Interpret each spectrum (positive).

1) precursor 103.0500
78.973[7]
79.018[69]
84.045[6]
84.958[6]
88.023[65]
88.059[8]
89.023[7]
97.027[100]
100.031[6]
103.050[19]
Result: Tentative composition C3H7N2O2+. This scan alone may not settle the call. Some main peaks are unassigned, so the spectrum may be mixed. Retention time: 4.0 min.

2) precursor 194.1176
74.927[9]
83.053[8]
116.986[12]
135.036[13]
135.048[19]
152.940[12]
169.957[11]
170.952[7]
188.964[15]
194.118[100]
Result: Tentative composition C11H16NO2+. This scan alone may not settle the call. Retention time: 4.3 min.

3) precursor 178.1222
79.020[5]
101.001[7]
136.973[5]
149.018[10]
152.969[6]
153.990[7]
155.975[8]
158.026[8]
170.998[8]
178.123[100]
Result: Tentative composition C11H16NO+. This scan alone may not settle the call. Retention time: 4.5 min.

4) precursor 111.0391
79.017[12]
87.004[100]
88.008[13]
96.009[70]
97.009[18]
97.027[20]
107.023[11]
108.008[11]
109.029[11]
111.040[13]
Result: No confident match or formula. Retention time: 4.5 min.

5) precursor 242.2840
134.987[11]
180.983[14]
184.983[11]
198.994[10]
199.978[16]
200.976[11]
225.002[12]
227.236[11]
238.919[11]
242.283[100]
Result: Tentative composition C16H36N+. Retention time: 4.6 min.

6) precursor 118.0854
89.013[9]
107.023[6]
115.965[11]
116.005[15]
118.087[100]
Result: Tentative composition C5H12NO2+. This scan alone may not settle the call. Retention time: 4.9 min.

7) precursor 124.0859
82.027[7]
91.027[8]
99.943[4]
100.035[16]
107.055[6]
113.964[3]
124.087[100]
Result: Tentative composition C6H10N3+. This scan alone may not settle the call. Retention time: 4.9 min.

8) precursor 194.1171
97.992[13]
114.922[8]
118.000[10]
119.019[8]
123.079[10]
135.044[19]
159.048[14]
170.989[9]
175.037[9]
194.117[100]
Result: Tentative composition C11H16NO2+. Retention time: 4.9 min.

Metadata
MS platform: maXis
Sample metadata: run type: pooled QC
Study: CalTech murine model autism study
